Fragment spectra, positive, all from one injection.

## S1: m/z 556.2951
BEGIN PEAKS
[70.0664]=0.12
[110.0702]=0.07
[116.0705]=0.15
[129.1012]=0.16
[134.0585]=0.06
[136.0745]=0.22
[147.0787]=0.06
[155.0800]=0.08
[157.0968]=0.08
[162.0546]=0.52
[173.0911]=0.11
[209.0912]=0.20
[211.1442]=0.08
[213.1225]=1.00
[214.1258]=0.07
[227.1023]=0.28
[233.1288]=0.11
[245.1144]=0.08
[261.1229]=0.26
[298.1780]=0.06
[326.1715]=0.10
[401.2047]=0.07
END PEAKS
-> By mass alone: 116.0705 C5H10NO2+. Retention time: 3.4 min.

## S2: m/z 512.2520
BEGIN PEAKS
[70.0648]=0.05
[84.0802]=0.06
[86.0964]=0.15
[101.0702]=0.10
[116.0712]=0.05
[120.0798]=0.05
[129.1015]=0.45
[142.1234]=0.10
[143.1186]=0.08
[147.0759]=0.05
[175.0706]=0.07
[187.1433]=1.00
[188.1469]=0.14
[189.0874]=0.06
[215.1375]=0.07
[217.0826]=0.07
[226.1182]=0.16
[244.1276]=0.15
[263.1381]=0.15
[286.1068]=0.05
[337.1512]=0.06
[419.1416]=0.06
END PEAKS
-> By mass alone: 143.1186 C7H15N2O+, 142.1234 C8H16NO+, 116.0712 C5H10NO2+, 86.0964 C5H12N+. Retention time: 3.4 min.

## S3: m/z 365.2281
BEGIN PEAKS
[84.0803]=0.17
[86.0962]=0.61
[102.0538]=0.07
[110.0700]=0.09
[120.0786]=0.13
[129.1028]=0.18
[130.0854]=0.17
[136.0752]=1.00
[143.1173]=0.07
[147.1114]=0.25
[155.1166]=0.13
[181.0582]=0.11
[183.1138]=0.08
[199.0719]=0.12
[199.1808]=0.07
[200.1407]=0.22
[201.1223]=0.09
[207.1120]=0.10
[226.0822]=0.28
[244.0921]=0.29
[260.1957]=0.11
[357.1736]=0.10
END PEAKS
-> By mass alone: 129.1028 C6H13N2O+, 86.0962 C5H12N+, 84.0803 C5H10N+. Ranked ion formulas (unconfirmed): C16H33N2O7+ (score 0.13, explains 51%). Retention time: 3.4 min.

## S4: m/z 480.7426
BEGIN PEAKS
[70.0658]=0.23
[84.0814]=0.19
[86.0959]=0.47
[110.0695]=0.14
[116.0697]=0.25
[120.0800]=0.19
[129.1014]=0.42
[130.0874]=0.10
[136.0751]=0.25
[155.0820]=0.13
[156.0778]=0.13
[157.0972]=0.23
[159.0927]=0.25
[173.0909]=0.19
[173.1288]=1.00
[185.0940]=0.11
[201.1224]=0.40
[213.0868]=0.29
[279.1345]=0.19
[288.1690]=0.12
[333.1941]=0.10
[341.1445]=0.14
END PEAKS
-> By mass alone: 173.1288 C8H17N2O2+, 157.0972 C7H13N2O2+, 155.0820 C7H11N2O2+, 86.0959 C5H12N+, 84.0814 C5H10N+, 70.0658 C4H8N+. Retention time: 3.5 min.

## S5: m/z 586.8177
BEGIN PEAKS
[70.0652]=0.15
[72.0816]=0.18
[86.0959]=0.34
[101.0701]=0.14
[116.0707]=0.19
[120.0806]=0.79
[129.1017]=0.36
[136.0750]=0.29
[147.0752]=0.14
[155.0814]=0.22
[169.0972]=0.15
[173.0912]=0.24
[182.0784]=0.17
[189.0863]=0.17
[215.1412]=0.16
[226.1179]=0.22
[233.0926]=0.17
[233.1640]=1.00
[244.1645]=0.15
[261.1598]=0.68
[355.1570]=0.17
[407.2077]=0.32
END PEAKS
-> By mass alone: 169.0972 C8H13N2O2+, 155.0814 C7H11N2O2+, 120.0806 C8H10N+, 116.0707 C5H10NO2+, 86.0959 C5H12N+, 70.0652 C4H8N+. Retention time: 3.5 min.

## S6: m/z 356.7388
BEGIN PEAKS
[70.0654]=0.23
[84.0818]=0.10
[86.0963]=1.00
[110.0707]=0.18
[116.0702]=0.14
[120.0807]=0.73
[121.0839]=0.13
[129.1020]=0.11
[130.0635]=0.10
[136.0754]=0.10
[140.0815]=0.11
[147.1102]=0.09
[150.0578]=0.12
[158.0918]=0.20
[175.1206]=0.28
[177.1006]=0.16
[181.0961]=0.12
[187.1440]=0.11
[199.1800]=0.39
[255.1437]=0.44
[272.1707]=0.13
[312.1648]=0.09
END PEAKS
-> By mass alone: 140.0815 C6H10N3O+, 120.0807 C8H10N+, 116.0702 C5H10NO2+, 86.0963 C5H12N+, 70.0654 C4H8N+. Retention time: 3.5 min.

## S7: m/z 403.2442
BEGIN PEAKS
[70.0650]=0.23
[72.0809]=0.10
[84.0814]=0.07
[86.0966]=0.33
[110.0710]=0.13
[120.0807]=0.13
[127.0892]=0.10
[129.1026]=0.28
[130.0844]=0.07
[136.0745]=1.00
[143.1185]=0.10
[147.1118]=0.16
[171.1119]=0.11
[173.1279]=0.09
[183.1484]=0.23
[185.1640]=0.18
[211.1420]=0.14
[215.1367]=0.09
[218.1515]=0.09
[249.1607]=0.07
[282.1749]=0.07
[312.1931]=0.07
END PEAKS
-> Best ion formula, uncertain: C19H35N2O7+. Another ion of the same compound would help confirm this. Retention time: 3.5 min.

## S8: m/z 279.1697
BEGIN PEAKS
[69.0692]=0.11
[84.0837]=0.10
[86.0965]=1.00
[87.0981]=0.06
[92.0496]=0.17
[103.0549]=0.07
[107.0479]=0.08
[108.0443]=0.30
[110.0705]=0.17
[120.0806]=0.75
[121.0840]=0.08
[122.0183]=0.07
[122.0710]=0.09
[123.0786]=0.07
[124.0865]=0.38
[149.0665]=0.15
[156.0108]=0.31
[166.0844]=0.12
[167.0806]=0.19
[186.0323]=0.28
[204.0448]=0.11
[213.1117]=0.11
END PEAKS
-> Tentatively H-Ile-Phe, CCC(C)C(N)C(=O)NC(Cc1ccccc1)C(=O)O or a related isomer (C15H22N2O3, [M+H]+). Likely class: Carboxylic acids and derivatives. Retention time: 3.5 min.
Structure candidates for C15H22N2O3 [M+H]+, most likely first: H-Ile-Phe, CCC(C)C(N)C(=O)NC(Cc1ccccc1)C(=O)O 0.26; H-Leu-Phe-OH, CC(C)CC(N)C(=O)NC(Cc1ccccc1)C(=O)O 0.07; something else 0.67
Peak assignments: m/z 69.0692 C5H9+; m/z 86.0965 C5H12N+ loss of C10H11NO3; m/z 92.0496 C6H6N+ loss of C9H17NO3; m/z 103.0549 C8H7+ loss of C7H16N2O3; m/z 108.0443 C6H6NO+ loss of C9H17NO2; m/z 120.0806 C8H10N+ loss of C7H13NO3

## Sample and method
Source: Acinonyx jubatus
Mass spectrometer: maXis
Preparation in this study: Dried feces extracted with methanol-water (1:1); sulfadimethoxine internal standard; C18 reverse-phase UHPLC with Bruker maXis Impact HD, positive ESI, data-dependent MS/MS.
Health: healthy
Treatment: original diet (Special Beef)
Method: C18 positive ESI maXis
Material: feces
Study: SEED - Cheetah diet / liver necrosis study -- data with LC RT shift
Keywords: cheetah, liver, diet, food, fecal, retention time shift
